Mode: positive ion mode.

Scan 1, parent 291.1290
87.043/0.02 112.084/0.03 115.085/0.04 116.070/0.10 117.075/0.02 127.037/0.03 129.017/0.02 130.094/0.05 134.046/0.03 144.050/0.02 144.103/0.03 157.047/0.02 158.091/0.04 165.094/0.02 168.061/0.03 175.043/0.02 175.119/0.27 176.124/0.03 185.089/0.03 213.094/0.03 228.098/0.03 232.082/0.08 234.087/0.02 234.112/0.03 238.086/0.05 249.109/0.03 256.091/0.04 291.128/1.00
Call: Tentative composition C10H19N4O6+. Likely class: Carboxylic acids and derivatives. Estimated probability 0.69. Eluted at 19 s.
Structure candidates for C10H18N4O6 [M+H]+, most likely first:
Argininosuccinic acid, N=C(NCCCC(N)C(=O)O)NC(CC(=O)O)C(=O)O: 0.25
NC(N)=NCCCC(NC(CC(=O)O)C(=O)O)C(=O)O: 0.08
N=C(N)NCCCC(NC(=O)CC(O)C(=O)O)C(=O)O: 0.08
N2-(3-Carboxy-2-hydroxy-1-oxopropyl)arginine, N=C(N)NCCCC(NC(=O)C(O)CC(=O)O)C(=O)O: 0.04
not listed: 0.55
Fragment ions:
291.128 precursor
256.091 C10H14N3O5+ (loss of H2O + NH3)
249.109 C9H17N2O6+ (loss of CH2N2)
232.082 C9H14NO6+ (loss of CH5N3)
228.098 C9H14N3O4+ (loss of CH5NO2)
175.119 C6H15N4O2+
168.061 C3H10N3O5+
158.091 C6H12N3O2+
144.103 C7H14NO2+
129.017 C5H5O4+
116.070 C5H10NO2+
115.085 C5H11N2O+
87.043 C4H7O2+

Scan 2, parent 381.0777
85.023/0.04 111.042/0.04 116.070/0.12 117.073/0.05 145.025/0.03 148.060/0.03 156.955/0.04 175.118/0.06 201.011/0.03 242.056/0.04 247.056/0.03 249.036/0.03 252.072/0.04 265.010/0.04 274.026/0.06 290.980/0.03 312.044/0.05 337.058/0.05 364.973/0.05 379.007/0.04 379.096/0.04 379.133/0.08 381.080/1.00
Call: Tentative composition C12H22KO11+. Another ion of the same compound would help confirm this. Eluted at 19 s.

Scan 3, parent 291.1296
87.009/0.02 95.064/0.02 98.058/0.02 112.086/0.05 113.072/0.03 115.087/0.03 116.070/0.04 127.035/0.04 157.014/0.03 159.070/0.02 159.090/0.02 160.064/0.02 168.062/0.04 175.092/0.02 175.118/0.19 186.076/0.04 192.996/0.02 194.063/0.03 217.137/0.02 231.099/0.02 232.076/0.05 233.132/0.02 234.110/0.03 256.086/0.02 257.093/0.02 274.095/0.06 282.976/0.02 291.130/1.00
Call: C10H19N4O6+; most likely C10H18N4O6 as [M+H]+. No structure assigned. This scan alone may not settle the call. Estimated probability 0.75. Eluted at 20 s.
Structure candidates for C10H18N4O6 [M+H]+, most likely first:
NC(N)=NCCCC(NC(CC(=O)O)C(=O)O)C(=O)O: 0.14
Argininosuccinic acid, N=C(NCCCC(N)C(=O)O)NC(CC(=O)O)C(=O)O: 0.06
N2-(3-Carboxy-2-hydroxy-1-oxopropyl)arginine, N=C(N)NCCCC(NC(=O)C(O)CC(=O)O)C(=O)O: 0.04
N=C(N)NCCCC(NC(=O)CC(O)C(=O)O)C(=O)O: 0.03
not listed: 0.73
Fragment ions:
291.130 precursor
231.099 C9H15N2O5+ (loss of CH4N2O)
186.076 C8H12NO4+
175.118 C6H15N4O2+
168.062 C3H10N3O5+
157.014 C6H5O5+
116.070 C5H10NO2+
115.087 C5H11N2O+
112.086 C5H10N3+
87.009 C3H3O3+

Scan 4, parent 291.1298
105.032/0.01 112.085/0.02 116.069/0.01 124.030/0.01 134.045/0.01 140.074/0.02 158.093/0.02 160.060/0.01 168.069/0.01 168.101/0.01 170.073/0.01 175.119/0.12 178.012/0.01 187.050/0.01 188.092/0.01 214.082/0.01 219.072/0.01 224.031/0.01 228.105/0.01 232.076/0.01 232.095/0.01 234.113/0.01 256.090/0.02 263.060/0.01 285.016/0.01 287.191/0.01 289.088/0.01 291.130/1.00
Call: Tentative composition C10H19N4O6+. Estimated probability 0.58. Eluted at 21 s.
Structure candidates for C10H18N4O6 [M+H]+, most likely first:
NC(N)=NCCCC(NC(CC(=O)O)C(=O)O)C(=O)O: 0.18
Argininosuccinic acid, N=C(NCCCC(N)C(=O)O)NC(CC(=O)O)C(=O)O: 0.13
N2-(3-Carboxy-2-hydroxy-1-oxopropyl)arginine, N=C(N)NCCCC(NC(=O)C(O)CC(=O)O)C(=O)O: 0.06
N=C(N)NCCCC(NC(=O)CC(O)C(=O)O)C(=O)O: 0.05
not listed: 0.58
Fragment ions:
291.130 precursor
256.090 C10H14N3O5+ (loss of H2O + NH3)
219.072 C6H11N4O5+ (loss of C4H8O)
214.082 C8H12N3O4+ (loss of C2H7NO2)
188.092 C8H14NO4+
175.119 C6H15N4O2+
168.101 C9H14NO2+
160.060 C6H10NO4+
134.045 C4H8NO4+
112.085 C5H10N3+
105.032 C7H5O+

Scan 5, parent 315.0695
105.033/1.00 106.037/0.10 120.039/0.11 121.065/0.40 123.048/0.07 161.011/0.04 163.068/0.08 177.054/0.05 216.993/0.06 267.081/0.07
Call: Tentative composition C13H15O9+. Another ion of the same compound would help confirm this. Estimated probability 0.84. Eluted at 25 s.
Fragment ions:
177.054 C10H9O3+
121.065 C8H9O+
105.033 C7H5O+

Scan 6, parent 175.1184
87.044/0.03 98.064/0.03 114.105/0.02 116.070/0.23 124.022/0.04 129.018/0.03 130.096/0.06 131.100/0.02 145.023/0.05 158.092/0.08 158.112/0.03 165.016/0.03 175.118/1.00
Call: Tentatively Arginine, NC(N)=NCCCC(N)C(=O)O or a related isomer (C6H14N4O2, [M+H]+). Estimated probability 0.65. Eluted at 28 s.
Structure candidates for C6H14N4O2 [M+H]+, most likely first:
Arginine, NC(N)=NCCCC(N)C(=O)O: 0.43
3-amino-5-(diaminomethylideneamino)pentanoic acid, N=C(N)NCCC(N)CC(=O)O: 0.04
not listed: 0.53
Fragment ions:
175.118 precursor
158.092 C6H12N3O2+ (loss of NH3)
130.096 C5H12N3O+ (loss of CH3NO)
116.070 C5H10NO2+ (loss of CH5N3)
87.044 C4H7O2+ (loss of C2H8N4)

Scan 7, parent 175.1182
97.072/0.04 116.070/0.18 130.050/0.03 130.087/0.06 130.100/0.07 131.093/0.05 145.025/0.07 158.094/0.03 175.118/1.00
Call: Composition C6H15N4O2+; not identified further. This scan alone may not settle the call. Eluted at 29 s.

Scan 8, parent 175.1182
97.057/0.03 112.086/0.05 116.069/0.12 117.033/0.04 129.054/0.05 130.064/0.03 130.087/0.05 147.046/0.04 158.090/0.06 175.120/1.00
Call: Fragments with one fitting formula: 130.087 C6H12NO2+, 116.069 C5H10NO2+. Eluted at 30 s.

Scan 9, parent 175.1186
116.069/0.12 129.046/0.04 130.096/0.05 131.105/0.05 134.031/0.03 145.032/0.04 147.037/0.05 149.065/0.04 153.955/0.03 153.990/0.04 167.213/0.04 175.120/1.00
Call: [M+H]+ of C6H14N4O2; best candidate, uncertain: Arginine, NC(N)=NCCCC(N)C(=O)O. Eluted at 31 s.

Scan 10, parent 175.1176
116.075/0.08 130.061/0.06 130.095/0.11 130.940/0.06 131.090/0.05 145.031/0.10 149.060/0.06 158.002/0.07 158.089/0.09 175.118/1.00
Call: Composition C6H15N4O2+; not identified further. This scan alone may not settle the call. Eluted at 32 s.

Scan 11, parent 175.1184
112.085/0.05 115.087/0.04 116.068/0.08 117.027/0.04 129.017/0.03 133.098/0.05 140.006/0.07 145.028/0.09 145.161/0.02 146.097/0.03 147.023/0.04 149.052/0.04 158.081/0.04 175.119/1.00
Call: Composition C6H15N4O2+; not identified further. This scan alone may not settle the call. Eluted at 33 s.

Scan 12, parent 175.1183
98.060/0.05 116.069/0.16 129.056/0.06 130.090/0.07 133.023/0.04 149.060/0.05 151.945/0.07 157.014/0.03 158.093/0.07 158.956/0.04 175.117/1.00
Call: [M+H]+ of C6H14N4O2; best candidate, uncertain: Arginine, NC(N)=NCCCC(N)C(=O)O. Eluted at 34 s.

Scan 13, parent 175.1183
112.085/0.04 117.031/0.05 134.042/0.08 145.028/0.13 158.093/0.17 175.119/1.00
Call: Tentative composition C6H15N4O2+. Eluted at 34 s.

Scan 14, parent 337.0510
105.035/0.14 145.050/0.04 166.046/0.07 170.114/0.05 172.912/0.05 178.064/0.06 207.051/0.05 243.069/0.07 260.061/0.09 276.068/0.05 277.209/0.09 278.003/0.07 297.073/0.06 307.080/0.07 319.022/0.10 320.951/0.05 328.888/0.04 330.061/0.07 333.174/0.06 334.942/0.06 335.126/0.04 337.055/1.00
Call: Composition C13H14NaO9+; not identified further. Another ion of the same compound would help confirm this. Eluted at 36 s.

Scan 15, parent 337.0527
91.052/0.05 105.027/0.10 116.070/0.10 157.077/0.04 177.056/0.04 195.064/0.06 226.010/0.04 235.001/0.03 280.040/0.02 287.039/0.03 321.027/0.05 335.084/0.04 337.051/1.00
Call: Composition C13H14NaO9+; not identified further. Another ion of the same compound would help confirm this. Eluted at 36 s.

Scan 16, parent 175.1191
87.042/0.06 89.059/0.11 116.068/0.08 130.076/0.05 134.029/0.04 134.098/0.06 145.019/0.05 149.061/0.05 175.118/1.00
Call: Composition C6H15N4O2+; not identified further. This scan alone may not settle the call. Eluted at 36 s.

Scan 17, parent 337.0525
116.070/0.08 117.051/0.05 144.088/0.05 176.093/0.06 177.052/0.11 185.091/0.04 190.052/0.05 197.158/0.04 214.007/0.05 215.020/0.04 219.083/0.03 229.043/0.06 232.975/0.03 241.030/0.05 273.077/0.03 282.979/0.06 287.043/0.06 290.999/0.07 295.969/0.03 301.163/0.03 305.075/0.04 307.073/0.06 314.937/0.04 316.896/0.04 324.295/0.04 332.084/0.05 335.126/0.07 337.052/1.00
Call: Composition C13H14NaO9+; not identified further. Another ion of the same compound would help confirm this. Eluted at 37 s.

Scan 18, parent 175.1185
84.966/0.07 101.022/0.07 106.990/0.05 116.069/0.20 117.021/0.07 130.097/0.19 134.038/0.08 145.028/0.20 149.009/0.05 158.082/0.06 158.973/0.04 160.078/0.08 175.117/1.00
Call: [M+H]+ of C6H14N4O2; best candidate, uncertain: Arginine, NC(N)=NCCCC(N)C(=O)O. Eluted at 37 s.

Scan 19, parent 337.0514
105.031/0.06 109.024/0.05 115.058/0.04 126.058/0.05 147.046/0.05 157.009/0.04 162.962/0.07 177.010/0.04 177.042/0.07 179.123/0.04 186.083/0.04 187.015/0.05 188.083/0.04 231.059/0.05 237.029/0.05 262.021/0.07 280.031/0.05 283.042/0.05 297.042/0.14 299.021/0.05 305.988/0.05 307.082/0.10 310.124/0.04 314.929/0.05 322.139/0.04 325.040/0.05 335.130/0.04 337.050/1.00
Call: Composition C13H14NaO9+; not identified further. Another ion of the same compound would help confirm this. Eluted at 38 s.

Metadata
Organism or sample type: Citrus sinensis
Acquired on: maXis 4G
Material: leaf
Extract: ethanol (100%)
Data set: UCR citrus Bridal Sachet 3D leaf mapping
Keywords: citrus, orange, HLB, greening, leaf
